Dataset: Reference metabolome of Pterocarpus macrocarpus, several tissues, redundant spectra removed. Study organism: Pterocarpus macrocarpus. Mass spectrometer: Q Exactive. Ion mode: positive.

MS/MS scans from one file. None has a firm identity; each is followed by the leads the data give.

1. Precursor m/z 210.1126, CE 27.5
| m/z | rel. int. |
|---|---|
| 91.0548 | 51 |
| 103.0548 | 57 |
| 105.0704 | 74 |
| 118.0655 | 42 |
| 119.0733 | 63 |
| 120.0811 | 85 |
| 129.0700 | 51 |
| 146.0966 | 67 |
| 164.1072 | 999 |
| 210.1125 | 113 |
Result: [M+H]+ of C11H15NO3; best candidate, uncertain: 2-(2-hydroxyethylamino)-3-phenylpropanoic acid, O=C(O)C(Cc1ccccc1)NCCO. Class: Carboxylic acids and derivatives.
Annotated peaks: m/z 91.0548 C7H7+ | m/z 103.0548 C8H7+ | m/z 105.0704 C8H9+ | m/z 118.0655 C8H8N+ (loss of C3H8O3) | m/z 120.0811 C8H10N+ (loss of C3H6O3) | m/z 129.0700 C10H9+ (loss of CH7NO3) | m/z 146.0966 C10H12N+ (loss of CH2O2 + H2O) | m/z 164.1072 C10H14NO+ (loss of CH2O2) | m/z 210.1125 C11H16NO3+ precursor
Structure candidates for C11H15NO3 [M+H]+, most likely first: 67% 2-(2-hydroxyethylamino)-3-phenylpropanoic acid, O=C(O)C(Cc1ccccc1)NCCO | 33% none of these

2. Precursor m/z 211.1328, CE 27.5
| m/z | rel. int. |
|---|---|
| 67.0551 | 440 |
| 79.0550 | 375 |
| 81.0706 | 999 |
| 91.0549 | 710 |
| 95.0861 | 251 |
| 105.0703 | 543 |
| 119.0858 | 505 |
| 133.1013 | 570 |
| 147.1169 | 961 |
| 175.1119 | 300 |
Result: A weak lead: FA 12:2;O2, C12H20O4, [M+H-H2O]+.
Annotated peaks: m/z 67.0551 C5H7+ | m/z 79.0550 C6H7+ | m/z 81.0706 C6H9+ | m/z 91.0549 C7H7+ | m/z 95.0861 C7H11+ | m/z 105.0703 C8H9+ | m/z 119.0858 C9H11+ (loss of C3H8O3) | m/z 133.1013 C10H13+ (loss of C2H6O3) | m/z 147.1169 C11H15+ (loss of CH2O2 + H2O) | m/z 175.1119 C12H15O+ (loss of 2 H2O)

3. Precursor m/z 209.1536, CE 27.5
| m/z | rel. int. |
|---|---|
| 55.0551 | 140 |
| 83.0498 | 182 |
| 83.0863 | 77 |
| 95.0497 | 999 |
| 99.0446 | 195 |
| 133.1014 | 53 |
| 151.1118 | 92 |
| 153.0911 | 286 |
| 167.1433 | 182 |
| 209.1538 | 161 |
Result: Ion C13H21O2+, likely [M+H]+ of C13H20O2; structure open.
Annotated peaks: m/z 55.0551 C4H7+ | m/z 83.0498 C5H7O+ | m/z 83.0863 C6H11+ | m/z 95.0497 C6H7O+ | m/z 99.0446 C5H7O2+ | m/z 133.1014 C10H13+ (loss of C3H8O2) | m/z 151.1118 C10H15O+ (loss of C3H6O) | m/z 153.0911 C9H13O2+ (loss of C4H8) | m/z 167.1433 C11H19O+ (loss of C2H2O) | m/z 209.1538 C13H21O2+ precursor

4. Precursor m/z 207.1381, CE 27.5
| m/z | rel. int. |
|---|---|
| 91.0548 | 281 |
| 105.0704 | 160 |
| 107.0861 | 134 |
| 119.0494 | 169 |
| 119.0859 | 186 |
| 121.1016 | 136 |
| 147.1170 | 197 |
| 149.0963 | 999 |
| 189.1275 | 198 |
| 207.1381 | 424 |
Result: Ion C13H19O2+, likely [M+H]+ of C13H18O2; structure open.
Annotated peaks: m/z 91.0548 C7H7+ | m/z 105.0704 C8H9+ | m/z 107.0861 C8H11+ | m/z 119.0494 C8H7O+ (loss of C5H12O) | m/z 119.0859 C9H11+ (loss of C4H8O2) | m/z 121.1016 C9H13+ (loss of C4H6O2) | m/z 147.1170 C11H15+ (loss of C2H4O2) | m/z 149.0963 C10H13O+ (loss of C3H6O) | m/z 189.1275 C13H17O+ (loss of H2O) | m/z 207.1381 C13H19O2+ precursor
Structure candidates for C13H18O2 [M+H]+, most likely first: 7% 4-Oxo-b-ionone, CC(=O)C=CC1=C(C)C(=O)CCC1(C)C | 6% CC1=CCC2(O1)C(C)=CC(=O)CC2(C)C | 5% 3,5,5-trimethyl-4-[(E)-3-oxobut-1-enyl]cyclohex-3-en-1-one, CC(=O)C=CC1=C(C)CC(=O)CC1(C)C | 82% none of these

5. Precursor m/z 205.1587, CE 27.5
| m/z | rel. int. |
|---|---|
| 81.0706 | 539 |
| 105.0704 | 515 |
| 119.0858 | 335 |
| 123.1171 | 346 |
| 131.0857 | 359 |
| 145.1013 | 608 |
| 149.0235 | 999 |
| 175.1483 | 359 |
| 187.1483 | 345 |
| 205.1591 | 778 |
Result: Composition C14H21O+; not identified further.
Annotated peaks: m/z 81.0706 C6H9+ | m/z 105.0704 C8H9+ | m/z 119.0858 C9H11+ (loss of C5H10O) | m/z 123.1171 C9H15+ (loss of C5H6O) | m/z 131.0857 C10H11+ (loss of C4H10O) | m/z 145.1013 C11H13+ (loss of C3H8O) | m/z 175.1483 C13H19+ (loss of CH2O) | m/z 187.1483 C14H19+ (loss of H2O) | m/z 205.1591 C14H21O+ precursor

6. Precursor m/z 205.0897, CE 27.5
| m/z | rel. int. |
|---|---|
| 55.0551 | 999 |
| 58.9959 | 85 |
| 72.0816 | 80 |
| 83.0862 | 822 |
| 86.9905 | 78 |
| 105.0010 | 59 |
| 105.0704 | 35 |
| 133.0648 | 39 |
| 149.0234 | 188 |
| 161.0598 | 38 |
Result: Best ion formula, uncertain: C9H17O3S+.
Annotated peaks: m/z 55.0551 C4H7+ | m/z 58.9959 C2H3S+ | m/z 83.0862 C6H11+ | m/z 86.9905 C3H3OS+ | m/z 105.0010 C3H5O2S+
Structure candidates for C9H16O3S [M+H]+, most likely first: 23% 6-hydroxyhexyl 2-sulfanylprop-2-enoate, C=C(S)C(=O)OCCCCCCO | 77% none of these

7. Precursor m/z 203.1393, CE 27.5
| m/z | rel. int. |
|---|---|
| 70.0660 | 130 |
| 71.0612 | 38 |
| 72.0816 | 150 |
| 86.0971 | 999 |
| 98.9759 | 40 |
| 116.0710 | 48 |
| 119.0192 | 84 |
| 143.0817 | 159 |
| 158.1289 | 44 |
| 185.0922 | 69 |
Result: Ion C9H19N2O3+, likely [M+H]+ of C9H18N2O3; structure open. Class: Carboxylic acids and derivatives.
Annotated peaks: m/z 70.0660 C4H8N+ | m/z 72.0816 C4H10N+ | m/z 86.0971 C5H12N+ | m/z 116.0710 C5H10NO2+ (loss of C4H9NO) | m/z 143.0817 C6H11N2O2+ (loss of C3H8O)

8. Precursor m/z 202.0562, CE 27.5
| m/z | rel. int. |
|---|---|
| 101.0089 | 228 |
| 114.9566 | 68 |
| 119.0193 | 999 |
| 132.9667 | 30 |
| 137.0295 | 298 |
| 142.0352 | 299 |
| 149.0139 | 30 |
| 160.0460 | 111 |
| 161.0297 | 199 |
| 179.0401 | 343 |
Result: Neutral losses: C2H2O to 160.0460, C2H4O2 to 142.0352. Formula: undetermined. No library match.

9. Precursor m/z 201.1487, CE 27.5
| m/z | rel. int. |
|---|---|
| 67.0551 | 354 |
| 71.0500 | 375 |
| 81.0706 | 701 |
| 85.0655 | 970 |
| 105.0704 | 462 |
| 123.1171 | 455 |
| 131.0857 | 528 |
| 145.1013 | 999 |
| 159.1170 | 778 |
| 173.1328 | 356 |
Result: Ion C11H21O3+, likely [M+H]+ of C11H20O3; structure open.
Annotated peaks: m/z 67.0551 C5H7+ | m/z 71.0500 C4H7O+ | m/z 81.0706 C6H9+ | m/z 85.0655 C5H9O+ | m/z 105.0704 C8H9+ (loss of C3H12O3) | m/z 123.1171 C9H15+ (loss of C2H6O3) | m/z 131.0857 C10H11+ (loss of CH10O3)

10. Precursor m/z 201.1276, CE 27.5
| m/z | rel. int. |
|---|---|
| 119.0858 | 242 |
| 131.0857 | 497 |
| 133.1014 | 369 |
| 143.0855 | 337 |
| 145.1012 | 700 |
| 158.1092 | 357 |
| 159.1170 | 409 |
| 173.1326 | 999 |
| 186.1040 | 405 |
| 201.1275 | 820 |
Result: Best ion formula, uncertain: C14H17O+. This spectrum alone may not be enough to confirm it.
Annotated peaks: m/z 119.0858 C9H11+ (loss of C5H6O) | m/z 131.0857 C10H11+ (loss of C4H6O) | m/z 133.1014 C10H13+ (loss of C4H4O) | m/z 143.0855 C11H11+ (loss of C3H6O) | m/z 145.1012 C11H13+ (loss of C3H4O) | m/z 158.1092 C12H14+• | m/z 159.1170 C12H15+ (loss of C2H2O) | m/z 173.1326 C13H17+ (loss of CO) | m/z 186.1040 C13H14O+• | m/z 201.1275 C14H17O+ precursor
Structure candidates for C14H18O2 [M+H-H2O]+, most likely first: 8% CC1=C2CC(C)(C)C=C2C(=O)C(O)C12CC2 | 6% Pterosin B, Cc1cc2c(c(C)c1CCO)C(=O)C(C)C2 | 86% none of these

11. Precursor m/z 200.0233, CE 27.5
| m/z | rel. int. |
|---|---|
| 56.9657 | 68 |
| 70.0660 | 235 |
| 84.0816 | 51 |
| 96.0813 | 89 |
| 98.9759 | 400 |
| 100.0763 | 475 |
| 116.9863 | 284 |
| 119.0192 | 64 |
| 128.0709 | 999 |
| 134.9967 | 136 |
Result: Formula: undetermined. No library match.

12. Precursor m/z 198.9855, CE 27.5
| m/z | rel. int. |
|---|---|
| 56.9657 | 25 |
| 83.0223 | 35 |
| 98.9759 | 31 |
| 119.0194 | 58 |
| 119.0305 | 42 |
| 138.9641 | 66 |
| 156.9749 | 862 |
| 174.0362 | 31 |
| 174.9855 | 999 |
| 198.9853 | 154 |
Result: Likely inorganic or metal-containing ion.

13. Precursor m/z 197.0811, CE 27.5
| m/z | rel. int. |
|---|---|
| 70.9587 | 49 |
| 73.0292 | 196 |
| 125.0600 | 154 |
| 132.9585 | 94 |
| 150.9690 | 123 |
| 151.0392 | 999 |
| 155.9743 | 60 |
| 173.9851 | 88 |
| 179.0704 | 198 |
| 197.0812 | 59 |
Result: [M+H]+ of C10H12O4; best candidate, uncertain: beta-Hydroxypropiovanillone, COc1cc(C(=O)CCO)ccc1O. Class: Organooxygen compounds.
Annotated peaks: m/z 73.0292 C3H5O2+ | m/z 125.0600 C7H9O2+ (loss of C3H4O2) | m/z 151.0392 C8H7O3+ (loss of C2H6O) | m/z 179.0704 C10H11O3+ (loss of H2O) | m/z 197.0812 C10H13O4+ precursor
Structure candidates for C10H12O4 [M+H]+, most likely first: 62% beta-Hydroxypropiovanillone, COc1cc(C(=O)CCO)ccc1O | 38% none of these

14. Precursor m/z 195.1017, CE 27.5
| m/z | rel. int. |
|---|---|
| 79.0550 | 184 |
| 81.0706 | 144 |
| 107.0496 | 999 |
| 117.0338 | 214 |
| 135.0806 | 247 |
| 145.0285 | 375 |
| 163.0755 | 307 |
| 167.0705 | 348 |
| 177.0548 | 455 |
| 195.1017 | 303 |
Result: Ion C11H15O3+, likely [M+H]+ of C11H14O3; structure open.
Annotated peaks: m/z 79.0550 C6H7+ | m/z 81.0706 C6H9+ | m/z 107.0496 C7H7O+ (loss of C4H8O2) | m/z 117.0338 C8H5O+ (loss of C3H10O2) | m/z 135.0806 C9H11O+ (loss of C2H4O2) | m/z 163.0755 C10H11O2+ (loss of CH4O) | m/z 167.0705 C9H11O3+ (loss of C2H4) | m/z 195.1017 C11H15O3+ precursor
Structure candidates for C11H14O3 [M+H]+, most likely first: 31% 2,6-Dimethoxy-4-(1-propenyl)phenol, CC=Cc1cc(OC)c(O)c(OC)c1 | 4% COc1cc2c(c(OC)c1O)CCC2 | 4% 2,4-dimethoxy-6-[(E)-prop-1-enyl]phenol, CC=Cc1cc(OC)cc(OC)c1O | 61% none of these

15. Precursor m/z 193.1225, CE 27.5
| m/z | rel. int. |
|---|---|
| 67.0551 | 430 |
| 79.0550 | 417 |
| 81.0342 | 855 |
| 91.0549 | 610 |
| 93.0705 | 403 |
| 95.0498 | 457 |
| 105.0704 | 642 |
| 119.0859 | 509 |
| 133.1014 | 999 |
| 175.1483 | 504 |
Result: Best ion formula, uncertain: C12H17O2+. This spectrum alone may not be enough to confirm it.
Annotated peaks: m/z 67.0551 C5H7+ | m/z 79.0550 C6H7+ | m/z 81.0342 C5H5O+ | m/z 91.0549 C7H7+ | m/z 93.0705 C7H9+ | m/z 95.0498 C6H7O+ (loss of C6H10O) | m/z 105.0704 C8H9+ (loss of C4H8O2) | m/z 119.0859 C9H11+ (loss of C3H6O2) | m/z 133.1014 C10H13+ (loss of C2H4O2)

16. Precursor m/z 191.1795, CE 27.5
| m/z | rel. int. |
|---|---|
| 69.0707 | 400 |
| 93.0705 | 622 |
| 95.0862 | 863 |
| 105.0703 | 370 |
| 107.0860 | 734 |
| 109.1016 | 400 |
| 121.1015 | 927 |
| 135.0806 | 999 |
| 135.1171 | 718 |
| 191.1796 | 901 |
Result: Composition C14H23+; not identified further.
Annotated peaks: m/z 69.0707 C5H9+ | m/z 93.0705 C7H9+ (loss of C7H14) | m/z 95.0862 C7H11+ (loss of C7H12) | m/z 105.0703 C8H9+ (loss of C6H14) | m/z 107.0860 C8H11+ (loss of C6H12) | m/z 109.1016 C8H13+ (loss of C6H10) | m/z 121.1015 C9H13+ (loss of C5H10) | m/z 135.1171 C10H15+ (loss of C4H8) | m/z 191.1796 C14H23+ precursor

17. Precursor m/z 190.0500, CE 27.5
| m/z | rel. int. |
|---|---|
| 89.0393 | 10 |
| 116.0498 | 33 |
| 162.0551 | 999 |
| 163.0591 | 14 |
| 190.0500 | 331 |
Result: [M+H]+ of C10H7NO3; best candidate, uncertain: Kynurenic acid, O=C(O)c1cc(=O)c2ccccc2[nH]1.
Annotated peaks: m/z 162.0551 C9H8NO2+ (loss of CO) | m/z 190.0500 C10H8NO3+ precursor
Structure candidates for C10H7NO3 [M+H]+, most likely first: 65% Kynurenic acid, O=C(O)c1cc(=O)c2ccccc2[nH]1 | 5% 8-hydroxy-2-quinolinecarboxylic acid, O=C(O)c1ccc2cccc(O)c2n1 | 30% none of these

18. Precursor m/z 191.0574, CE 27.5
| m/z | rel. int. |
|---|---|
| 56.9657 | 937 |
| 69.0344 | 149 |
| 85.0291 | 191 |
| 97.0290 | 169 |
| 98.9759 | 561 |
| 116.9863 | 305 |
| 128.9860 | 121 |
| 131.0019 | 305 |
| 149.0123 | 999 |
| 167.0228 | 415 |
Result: Fragments with one fitting formula: 97.0290 C5H5O2+, 85.0291 C4H5O2+. Formula: undetermined. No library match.

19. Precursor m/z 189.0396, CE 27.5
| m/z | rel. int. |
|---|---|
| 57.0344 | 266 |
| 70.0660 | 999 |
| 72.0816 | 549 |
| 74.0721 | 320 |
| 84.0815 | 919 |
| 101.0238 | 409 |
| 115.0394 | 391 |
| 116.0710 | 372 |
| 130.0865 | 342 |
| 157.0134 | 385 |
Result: Neutral losses: CH4O to 157.0134, C2H2O3 to 115.0394. Fragments with one fitting formula: 157.0134 C6H5O5+, 115.0394 C5H7O3+, 101.0238 C4H5O3+. Formula: undetermined. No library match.

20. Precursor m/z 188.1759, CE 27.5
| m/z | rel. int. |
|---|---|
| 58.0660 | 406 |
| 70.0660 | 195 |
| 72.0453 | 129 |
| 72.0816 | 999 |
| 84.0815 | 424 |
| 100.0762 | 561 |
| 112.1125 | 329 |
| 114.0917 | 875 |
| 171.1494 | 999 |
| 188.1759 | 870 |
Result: [M+H]+ of C9H21N3O, probably N1-Acetylspermidine, CC(=O)NCCCNCCCCN. Class: Carboximidic acids and derivatives.
Annotated peaks: m/z 58.0660 C3H8N+ | m/z 70.0660 C4H8N+ | m/z 72.0453 C3H6NO+ | m/z 72.0816 C4H10N+ (*CCCCN) | m/z 84.0815 C5H10N+ | m/z 100.0762 C5H10NO+ (*CCCNC(C)=O) | m/z 112.1125 C7H14N+ (loss of C2H8N2O) | m/z 114.0917 C6H12NO+ (loss of C3H10N2) | m/z 171.1494 C9H19N2O+ (loss of NH3) | m/z 188.1759 C9H22N3O+ precursor
Structure candidates for C9H21N3O [M+H]+, most likely first: 86% N1-Acetylspermidine, CC(=O)NCCCNCCCCN | 14% none of these

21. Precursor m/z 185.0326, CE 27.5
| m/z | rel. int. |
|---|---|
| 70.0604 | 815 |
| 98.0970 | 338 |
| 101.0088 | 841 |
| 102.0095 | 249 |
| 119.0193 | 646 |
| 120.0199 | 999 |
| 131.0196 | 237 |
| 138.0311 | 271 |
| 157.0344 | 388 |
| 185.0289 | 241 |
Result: Formula: undetermined. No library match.

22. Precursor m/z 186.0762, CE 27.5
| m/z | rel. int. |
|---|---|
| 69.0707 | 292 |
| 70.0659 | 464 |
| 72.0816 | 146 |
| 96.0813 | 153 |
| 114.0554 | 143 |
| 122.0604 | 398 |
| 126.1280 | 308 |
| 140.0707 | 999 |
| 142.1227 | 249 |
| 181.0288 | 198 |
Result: Best ion formula, uncertain: C8H12NO4+. This spectrum alone may not be enough to confirm it.
Annotated peaks: m/z 69.0707 C5H9+ | m/z 70.0659 C4H8N+ | m/z 72.0816 C4H10N+ | m/z 96.0813 C6H10N+ (loss of C2H2O4) | m/z 114.0554 C5H8NO2+ (loss of C3H4O2) | m/z 122.0604 C7H8NO+ (loss of CH2O2 + H2O) | m/z 140.0707 C7H10NO2+ (loss of CH2O2)

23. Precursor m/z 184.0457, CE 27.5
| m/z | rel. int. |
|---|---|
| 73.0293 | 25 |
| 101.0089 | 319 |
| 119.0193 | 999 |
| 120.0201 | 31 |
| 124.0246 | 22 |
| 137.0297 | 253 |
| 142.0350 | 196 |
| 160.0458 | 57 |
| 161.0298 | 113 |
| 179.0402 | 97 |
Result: Probably not a sample metabolite as such: magnesium adduct ion, MgC6H10NO4+.

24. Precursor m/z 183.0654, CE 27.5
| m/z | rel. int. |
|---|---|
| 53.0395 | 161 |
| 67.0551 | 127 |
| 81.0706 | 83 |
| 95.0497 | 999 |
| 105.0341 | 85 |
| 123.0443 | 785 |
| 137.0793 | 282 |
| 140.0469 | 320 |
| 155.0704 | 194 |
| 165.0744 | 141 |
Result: [M+H]+ of C9H10O4, probably Syringaldehyde, COc1cc(C=O)cc(OC)c1O. Class: Phenols.
Annotated peaks: m/z 53.0395 C4H5+ | m/z 67.0551 C5H7+ | m/z 81.0706 C6H9+ | m/z 95.0497 C6H7O+ (loss of C3H4O3) | m/z 105.0341 C7H5O+ benzoyl | m/z 123.0443 C7H7O2+ (loss of C2H4O2) | m/z 140.0469 C7H8O3+• | m/z 155.0704 C8H11O3+ (loss of CO)
Structure candidates for C9H10O4 [M+H]+, most likely first: 74% Syringaldehyde, COc1cc(C=O)cc(OC)c1O | 26% none of these

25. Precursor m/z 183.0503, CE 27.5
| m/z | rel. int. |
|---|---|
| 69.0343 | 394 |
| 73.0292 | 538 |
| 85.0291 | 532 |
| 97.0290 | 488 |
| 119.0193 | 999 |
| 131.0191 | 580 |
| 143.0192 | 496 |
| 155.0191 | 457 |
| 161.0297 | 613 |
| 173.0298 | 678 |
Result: Neutral losses: C2H4 to 155.0191. Formula: undetermined. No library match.

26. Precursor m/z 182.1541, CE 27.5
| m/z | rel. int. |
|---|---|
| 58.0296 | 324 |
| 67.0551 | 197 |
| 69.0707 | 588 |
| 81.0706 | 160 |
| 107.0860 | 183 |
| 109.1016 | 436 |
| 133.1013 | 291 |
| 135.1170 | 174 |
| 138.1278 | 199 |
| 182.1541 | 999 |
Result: Ion C11H20NO+, likely [M+H]+ of C11H19NO; structure open.
Annotated peaks: m/z 58.0296 C2H4NO+ | m/z 67.0551 C5H7+ | m/z 69.0707 C5H9+ | m/z 81.0706 C6H9+ | m/z 107.0860 C8H11+ (loss of C3H9NO) | m/z 109.1016 C8H13+ (loss of C3H7NO) | m/z 133.1013 C10H13+ (loss of CH7NO) | m/z 135.1170 C10H15+ (loss of CH5NO) | m/z 138.1278 C9H16N+ (loss of C2H4O) | m/z 182.1541 C11H20NO+ precursor

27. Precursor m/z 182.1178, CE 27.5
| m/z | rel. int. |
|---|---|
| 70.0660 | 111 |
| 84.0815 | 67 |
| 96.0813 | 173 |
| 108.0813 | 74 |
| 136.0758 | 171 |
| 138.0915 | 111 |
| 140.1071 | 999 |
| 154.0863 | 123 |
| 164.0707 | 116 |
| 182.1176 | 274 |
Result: Ion C10H16NO2+, likely [M+H]+ of C10H15NO2; structure open.
Annotated peaks: m/z 70.0660 C4H8N+ | m/z 84.0815 C5H10N+ (loss of C5H6O2) | m/z 96.0813 C6H10N+ (loss of C4H6O2) | m/z 108.0813 C7H10N+ (loss of C3H6O2) | m/z 136.0758 C8H10NO+ (loss of C2H6O) | m/z 138.0915 C8H12NO+ (loss of C2H4O) | m/z 140.1071 C8H14NO+ (loss of C2H2O) | m/z 154.0863 C8H12NO2+ (loss of C2H4) | m/z 182.1176 C10H16NO2+ precursor

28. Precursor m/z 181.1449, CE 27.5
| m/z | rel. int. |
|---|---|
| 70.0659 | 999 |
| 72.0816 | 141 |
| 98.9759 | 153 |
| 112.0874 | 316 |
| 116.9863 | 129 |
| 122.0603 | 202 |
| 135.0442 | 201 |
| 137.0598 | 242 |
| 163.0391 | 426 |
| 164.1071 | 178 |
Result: Best ion formula, uncertain: C9H17N4+.

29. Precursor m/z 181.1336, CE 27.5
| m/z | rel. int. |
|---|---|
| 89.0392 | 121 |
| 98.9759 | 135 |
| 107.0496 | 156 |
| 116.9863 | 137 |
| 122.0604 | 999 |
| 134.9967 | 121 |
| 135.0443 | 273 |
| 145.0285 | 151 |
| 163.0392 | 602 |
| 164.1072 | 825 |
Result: Ion C10H17N2O+, likely [M+H]+ of C10H16N2O; structure open.
Annotated peaks: m/z 89.0392 C7H5+ (loss of C3H12N2O) | m/z 107.0496 C7H7O+ (loss of C3H10N2) | m/z 122.0604 C7H8NO+ (loss of C3H9N) | m/z 164.1072 C10H14NO+ (loss of NH3)

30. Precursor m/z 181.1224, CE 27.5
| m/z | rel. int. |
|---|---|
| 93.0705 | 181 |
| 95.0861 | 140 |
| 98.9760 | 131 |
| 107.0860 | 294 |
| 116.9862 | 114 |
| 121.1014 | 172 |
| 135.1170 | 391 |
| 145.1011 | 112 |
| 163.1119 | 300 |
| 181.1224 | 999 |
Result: [M+H]+ of C11H16O2, probably Dihydroactinidiolide, CC1(C)CCCC2(C)OC(=O)C=C12. Class: Benzofurans.
Annotated peaks: m/z 93.0705 C7H9+ (loss of C4H8O2) | m/z 95.0861 C7H11+ (loss of C4H6O2) | m/z 107.0860 C8H11+ (loss of C3H6O2) | m/z 121.1014 C9H13+ (loss of C2H4O2) | m/z 135.1170 C10H15+ (loss of CH2O2) | m/z 145.1011 C11H13+ (loss of 2 H2O) | m/z 163.1119 C11H15O+ (loss of H2O) | m/z 181.1224 C11H17O2+ precursor
Structure candidates for C11H16O2 [M+H]+, most likely first: 81% Dihydroactinidiolide, CC1(C)CCCC2(C)OC(=O)C=C12 | 19% none of these

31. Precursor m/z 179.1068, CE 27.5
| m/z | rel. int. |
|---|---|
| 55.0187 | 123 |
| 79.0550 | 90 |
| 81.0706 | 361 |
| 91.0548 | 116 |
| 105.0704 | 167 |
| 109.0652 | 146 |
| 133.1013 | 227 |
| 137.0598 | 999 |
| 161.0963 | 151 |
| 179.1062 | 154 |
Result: Ion C11H15O2+, likely [M+H]+ of C11H14O2; structure open.
Annotated peaks: m/z 55.0187 C3H3O+ | m/z 79.0550 C6H7+ | m/z 81.0706 C6H9+ (loss of C5H6O2) | m/z 91.0548 C7H7+ (loss of C4H8O2) | m/z 105.0704 C8H9+ (loss of C3H6O2) | m/z 109.0652 C7H9O+ (loss of C4H6O) | m/z 133.1013 C10H13+ (loss of CH2O2) | m/z 137.0598 C8H9O2+ (loss of C3H6) | m/z 161.0963 C11H13O+ (loss of H2O) | m/z 179.1062 C11H15O2+ precursor

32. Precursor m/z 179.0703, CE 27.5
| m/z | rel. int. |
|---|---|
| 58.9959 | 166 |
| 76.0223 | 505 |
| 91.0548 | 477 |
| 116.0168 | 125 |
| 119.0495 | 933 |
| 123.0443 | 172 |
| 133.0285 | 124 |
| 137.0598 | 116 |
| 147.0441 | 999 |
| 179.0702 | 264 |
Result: [M+H]+ of C10H10O3; best candidate, uncertain: Methyl 4-hydroxycinnamate, COC(=O)C=Cc1ccc(O)cc1.
Annotated peaks: m/z 91.0548 C7H7+ (loss of C3H4O3) | m/z 119.0495 C8H7O+ (loss of C2H4O2) | m/z 123.0443 C7H7O2+ (loss of C3H4O) | m/z 133.0285 C8H5O2+ (loss of C2H6O) | m/z 137.0598 C8H9O2+ (loss of C2H2O) | m/z 147.0441 C9H7O2+ (loss of CH4O) | m/z 179.0702 C10H11O3+ precursor
Structure candidates for C10H10O3 [M+H]+, most likely first: 64% Methyl 4-hydroxycinnamate, COC(=O)C=Cc1ccc(O)cc1 | 36% none of these

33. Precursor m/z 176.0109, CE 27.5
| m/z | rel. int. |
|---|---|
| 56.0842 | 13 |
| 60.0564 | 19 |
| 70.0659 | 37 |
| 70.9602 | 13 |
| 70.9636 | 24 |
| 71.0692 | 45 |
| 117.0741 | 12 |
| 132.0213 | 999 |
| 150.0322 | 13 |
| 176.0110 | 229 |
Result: Neutral losses: CO2 to 132.0213. Tentative formulas, best first: C6H7ClNO3+ (score 0.23, explains 43%). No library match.

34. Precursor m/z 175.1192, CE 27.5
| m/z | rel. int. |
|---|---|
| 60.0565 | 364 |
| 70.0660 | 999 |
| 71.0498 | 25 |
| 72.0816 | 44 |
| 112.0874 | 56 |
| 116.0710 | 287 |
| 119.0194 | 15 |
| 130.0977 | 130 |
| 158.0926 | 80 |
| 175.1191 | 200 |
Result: [M+H]+ of C6H14N4O2; best candidate, uncertain: Arginine, NC(N)=NCCCC(N)C(=O)O. Class: Carboxylic acids and derivatives.
Annotated peaks: m/z 70.0660 C4H8N+ | m/z 72.0816 C4H10N+ | m/z 112.0874 C5H10N3+ (loss of CH5NO2) | m/z 116.0710 C5H10NO2+ (loss of CH5N3) | m/z 130.0977 C5H12N3O+ (loss of CH3NO) | m/z 158.0926 C6H12N3O2+ (loss of NH3) | m/z 175.1191 C6H15N4O2+ precursor
Structure candidates for C6H14N4O2 [M+H]+, most likely first: 69% Arginine, NC(N)=NCCCC(N)C(=O)O | 31% none of these
